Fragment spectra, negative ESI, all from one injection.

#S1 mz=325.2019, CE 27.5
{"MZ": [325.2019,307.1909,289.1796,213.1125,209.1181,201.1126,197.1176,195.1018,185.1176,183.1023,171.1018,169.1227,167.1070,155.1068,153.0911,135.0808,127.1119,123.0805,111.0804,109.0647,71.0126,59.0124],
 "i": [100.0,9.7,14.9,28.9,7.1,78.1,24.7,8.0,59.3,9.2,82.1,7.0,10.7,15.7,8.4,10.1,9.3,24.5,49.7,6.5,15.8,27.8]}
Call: Ion formula probably C18H29O5-. This spectrum alone may not be enough to confirm it.

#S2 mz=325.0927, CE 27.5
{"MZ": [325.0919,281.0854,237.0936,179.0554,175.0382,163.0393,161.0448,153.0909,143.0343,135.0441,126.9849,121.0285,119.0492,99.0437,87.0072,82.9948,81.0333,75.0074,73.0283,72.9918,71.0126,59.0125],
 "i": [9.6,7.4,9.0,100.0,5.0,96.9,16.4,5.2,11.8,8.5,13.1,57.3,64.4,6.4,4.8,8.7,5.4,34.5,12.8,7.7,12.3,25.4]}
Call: Ion formula probably C15H17O8-. This spectrum alone may not be enough to confirm it.

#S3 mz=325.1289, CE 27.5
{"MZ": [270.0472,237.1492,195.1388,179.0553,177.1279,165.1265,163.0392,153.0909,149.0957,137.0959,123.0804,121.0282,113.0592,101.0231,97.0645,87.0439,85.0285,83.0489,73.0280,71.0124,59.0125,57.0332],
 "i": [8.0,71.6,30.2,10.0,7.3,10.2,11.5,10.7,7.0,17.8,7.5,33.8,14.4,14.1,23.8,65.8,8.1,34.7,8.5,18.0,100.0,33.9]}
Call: Ion formula probably C16H21O7-. This spectrum alone may not be enough to confirm it.

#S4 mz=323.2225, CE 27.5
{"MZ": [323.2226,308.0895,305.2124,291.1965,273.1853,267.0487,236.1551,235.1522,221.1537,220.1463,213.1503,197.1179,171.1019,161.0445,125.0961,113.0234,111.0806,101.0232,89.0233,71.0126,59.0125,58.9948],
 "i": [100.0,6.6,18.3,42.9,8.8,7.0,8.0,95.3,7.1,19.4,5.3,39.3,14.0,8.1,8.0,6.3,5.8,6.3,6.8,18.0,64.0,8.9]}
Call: Likely formula C19H32O4 ([M-H]-, ion C19H31O4-).

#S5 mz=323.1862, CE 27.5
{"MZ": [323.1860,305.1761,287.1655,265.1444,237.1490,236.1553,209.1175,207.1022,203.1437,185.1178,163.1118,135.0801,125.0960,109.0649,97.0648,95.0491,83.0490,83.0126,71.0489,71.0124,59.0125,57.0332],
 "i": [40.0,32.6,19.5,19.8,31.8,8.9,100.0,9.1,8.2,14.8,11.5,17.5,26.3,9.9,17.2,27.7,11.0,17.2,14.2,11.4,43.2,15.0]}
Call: Ion formula probably C18H27O5-. This spectrum alone may not be enough to confirm it.

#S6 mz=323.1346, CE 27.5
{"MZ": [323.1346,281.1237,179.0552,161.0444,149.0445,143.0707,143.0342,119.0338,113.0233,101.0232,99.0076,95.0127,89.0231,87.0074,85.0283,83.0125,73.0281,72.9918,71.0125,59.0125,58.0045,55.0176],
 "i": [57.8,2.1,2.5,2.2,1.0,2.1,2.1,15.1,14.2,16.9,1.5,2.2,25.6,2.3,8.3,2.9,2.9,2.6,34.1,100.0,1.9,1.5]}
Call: Ion formula probably C13H23O9-. This spectrum alone may not be enough to confirm it.

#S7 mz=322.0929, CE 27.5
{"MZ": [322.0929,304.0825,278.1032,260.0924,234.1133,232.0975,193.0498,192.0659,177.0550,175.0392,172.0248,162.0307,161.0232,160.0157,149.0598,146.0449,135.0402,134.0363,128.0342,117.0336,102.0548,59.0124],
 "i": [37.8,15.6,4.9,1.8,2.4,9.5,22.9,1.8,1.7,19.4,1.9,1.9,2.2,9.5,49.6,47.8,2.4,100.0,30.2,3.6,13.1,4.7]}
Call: Precursor loses H2O to 304.0825, C5H7NO3 to 193.0498.

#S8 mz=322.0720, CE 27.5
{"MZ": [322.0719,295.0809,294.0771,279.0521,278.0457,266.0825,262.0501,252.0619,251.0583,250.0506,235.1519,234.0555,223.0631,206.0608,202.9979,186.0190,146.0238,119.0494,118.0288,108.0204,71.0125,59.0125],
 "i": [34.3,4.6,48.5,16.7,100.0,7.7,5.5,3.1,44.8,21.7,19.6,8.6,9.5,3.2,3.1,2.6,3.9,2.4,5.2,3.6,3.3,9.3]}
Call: Likely formula C18H13NO5 ([M-H]-, ion C18H12NO5-).
Ranked candidates for C18H13NO5 [M-H]-: 0.10 COc1cc(O)c2c(c1)C(=O)C1NC=Cc3cc4c(c-2c31)OCO4; 0.07 COc1cccc(C=C2N=C(c3ccc4c(c3)OCO4)OC2=O)c1; 0.04 COc1cc2ccn3c(=O)c4c(O)c(O)ccc4cc3c2cc1O (in silico); 0.79 none of these
Annotated peaks: m/z 234.0555 C15H8NO2- (C3H4O3 lost); m/z 250.0506 C15H8NO3- (C3H4O2 lost); m/z 251.0583 C15H9NO3-•; m/z 266.0825 C16H12NO3- (C2O2 lost); m/z 294.0771 C17H12NO4- (CO lost); m/z 322.0719 C18H12NO5- precursor

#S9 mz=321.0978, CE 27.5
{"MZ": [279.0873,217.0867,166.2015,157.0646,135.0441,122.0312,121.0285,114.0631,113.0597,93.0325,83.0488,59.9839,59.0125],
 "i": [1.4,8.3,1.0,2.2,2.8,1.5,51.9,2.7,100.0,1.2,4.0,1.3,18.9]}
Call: The ion is C16H17O7-.

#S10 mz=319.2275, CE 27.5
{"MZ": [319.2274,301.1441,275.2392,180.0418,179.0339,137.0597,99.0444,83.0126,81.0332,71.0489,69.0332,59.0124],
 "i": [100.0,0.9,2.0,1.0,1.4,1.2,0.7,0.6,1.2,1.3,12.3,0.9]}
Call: Likely formula C20H32O3 ([M-H]-, ion C20H31O3-).

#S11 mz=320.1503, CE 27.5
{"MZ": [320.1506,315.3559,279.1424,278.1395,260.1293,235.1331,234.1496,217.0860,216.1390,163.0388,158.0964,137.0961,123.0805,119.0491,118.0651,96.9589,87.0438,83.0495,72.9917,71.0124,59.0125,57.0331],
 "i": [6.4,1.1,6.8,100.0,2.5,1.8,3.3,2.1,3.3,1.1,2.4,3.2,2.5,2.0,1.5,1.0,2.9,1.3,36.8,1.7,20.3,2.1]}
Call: Likely formula C17H23NO5 ([M-H]-, ion C17H22NO5-).
Annotated peaks: m/z 278.1395 C15H20NO4- (C2H2O lost); m/z 320.1506 C17H22NO5- precursor

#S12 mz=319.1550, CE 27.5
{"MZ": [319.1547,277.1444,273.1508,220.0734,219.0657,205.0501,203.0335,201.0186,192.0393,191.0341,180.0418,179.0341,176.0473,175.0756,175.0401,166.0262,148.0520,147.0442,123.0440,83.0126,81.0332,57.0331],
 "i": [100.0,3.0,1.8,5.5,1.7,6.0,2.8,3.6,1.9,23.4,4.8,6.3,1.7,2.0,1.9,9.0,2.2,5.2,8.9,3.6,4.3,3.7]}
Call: Precursor loses C2H2O to 277.1444.

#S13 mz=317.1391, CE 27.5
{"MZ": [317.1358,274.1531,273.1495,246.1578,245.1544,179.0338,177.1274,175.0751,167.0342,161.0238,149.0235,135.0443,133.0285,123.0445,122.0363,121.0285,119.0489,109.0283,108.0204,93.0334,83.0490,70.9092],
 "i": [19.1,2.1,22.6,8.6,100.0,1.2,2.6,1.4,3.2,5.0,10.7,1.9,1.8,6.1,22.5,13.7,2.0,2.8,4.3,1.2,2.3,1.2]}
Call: Precursor loses CO2 to 273.1495. By mass alone: 122.0363 C5H4N3O-.

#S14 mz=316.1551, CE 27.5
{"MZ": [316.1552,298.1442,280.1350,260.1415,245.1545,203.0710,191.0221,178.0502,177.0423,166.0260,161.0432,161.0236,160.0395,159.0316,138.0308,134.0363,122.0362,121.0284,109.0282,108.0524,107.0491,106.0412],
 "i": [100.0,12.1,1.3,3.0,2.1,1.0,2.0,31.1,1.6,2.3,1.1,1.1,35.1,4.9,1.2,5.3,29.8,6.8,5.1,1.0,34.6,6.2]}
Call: Precursor loses H2O to 298.1442. By mass alone: 122.0362 C5H4N3O-, 106.0412 C5H4N3-.

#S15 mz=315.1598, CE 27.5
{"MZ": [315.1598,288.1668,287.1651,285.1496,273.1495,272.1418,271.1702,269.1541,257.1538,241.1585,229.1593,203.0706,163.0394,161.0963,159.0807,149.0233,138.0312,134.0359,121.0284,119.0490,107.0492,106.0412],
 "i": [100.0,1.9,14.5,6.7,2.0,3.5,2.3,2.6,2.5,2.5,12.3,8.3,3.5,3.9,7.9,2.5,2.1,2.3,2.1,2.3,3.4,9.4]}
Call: Ion formula probably C19H23O4-.

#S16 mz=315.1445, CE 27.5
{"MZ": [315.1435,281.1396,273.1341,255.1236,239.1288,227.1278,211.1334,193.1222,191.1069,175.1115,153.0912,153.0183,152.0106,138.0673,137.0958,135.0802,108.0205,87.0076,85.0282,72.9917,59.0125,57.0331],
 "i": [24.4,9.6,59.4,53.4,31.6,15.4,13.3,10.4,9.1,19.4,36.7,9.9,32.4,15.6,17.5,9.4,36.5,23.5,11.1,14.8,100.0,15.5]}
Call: The ion is C15H23O7-.

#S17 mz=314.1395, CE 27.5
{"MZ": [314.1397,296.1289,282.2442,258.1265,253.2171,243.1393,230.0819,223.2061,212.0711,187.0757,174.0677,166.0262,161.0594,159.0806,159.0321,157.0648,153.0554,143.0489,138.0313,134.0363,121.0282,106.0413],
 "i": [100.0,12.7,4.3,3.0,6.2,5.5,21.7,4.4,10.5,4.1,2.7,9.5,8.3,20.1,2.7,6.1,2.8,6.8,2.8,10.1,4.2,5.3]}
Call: Likely formula C18H21NO4 ([M-H]-, ion C18H20NO4-).

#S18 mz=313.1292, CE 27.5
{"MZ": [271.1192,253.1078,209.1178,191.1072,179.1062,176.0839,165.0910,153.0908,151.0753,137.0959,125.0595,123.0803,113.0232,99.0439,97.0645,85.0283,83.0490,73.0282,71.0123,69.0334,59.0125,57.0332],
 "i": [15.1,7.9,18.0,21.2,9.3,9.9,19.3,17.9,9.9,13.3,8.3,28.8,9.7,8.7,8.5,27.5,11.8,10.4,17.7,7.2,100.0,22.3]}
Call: The ion is C15H21O7-.

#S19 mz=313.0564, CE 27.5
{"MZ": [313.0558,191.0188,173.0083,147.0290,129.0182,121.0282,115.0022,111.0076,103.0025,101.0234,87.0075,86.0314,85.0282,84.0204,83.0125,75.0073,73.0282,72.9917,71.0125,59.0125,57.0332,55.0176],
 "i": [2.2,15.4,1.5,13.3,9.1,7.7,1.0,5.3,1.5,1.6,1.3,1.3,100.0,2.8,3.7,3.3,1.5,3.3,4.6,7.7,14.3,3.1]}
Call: Ranked ion formulas (unconfirmed): C15H10FN4OS- 0.25.

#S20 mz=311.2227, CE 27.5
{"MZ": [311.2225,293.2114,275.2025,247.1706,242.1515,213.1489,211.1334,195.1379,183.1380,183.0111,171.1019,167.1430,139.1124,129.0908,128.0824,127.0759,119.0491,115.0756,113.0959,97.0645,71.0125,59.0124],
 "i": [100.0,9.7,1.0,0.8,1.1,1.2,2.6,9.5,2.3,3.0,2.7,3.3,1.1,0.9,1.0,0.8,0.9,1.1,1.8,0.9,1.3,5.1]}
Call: Ion formula probably C18H31O4-. This spectrum alone may not be enough to confirm it.

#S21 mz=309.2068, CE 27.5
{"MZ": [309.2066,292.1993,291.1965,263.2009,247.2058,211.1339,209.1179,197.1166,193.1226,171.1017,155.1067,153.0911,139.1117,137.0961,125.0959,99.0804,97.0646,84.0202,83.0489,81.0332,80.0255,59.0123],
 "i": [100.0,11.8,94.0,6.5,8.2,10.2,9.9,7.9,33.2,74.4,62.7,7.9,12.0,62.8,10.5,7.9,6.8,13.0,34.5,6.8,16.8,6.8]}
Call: Precursor loses H2O to 291.1965. By mass alone: 80.0255 C3H2N3-.

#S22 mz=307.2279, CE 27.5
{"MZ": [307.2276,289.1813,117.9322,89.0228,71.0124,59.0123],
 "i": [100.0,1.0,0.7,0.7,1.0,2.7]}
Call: Likely formula C19H32O3 ([M-H]-, ion C19H31O3-).

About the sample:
Species named by the depositors: Citrus trifoliata
MS platform: Q Exactive
Title: Reference metabolome of Citrus trifoliata, several tissues, redundant spectra removed
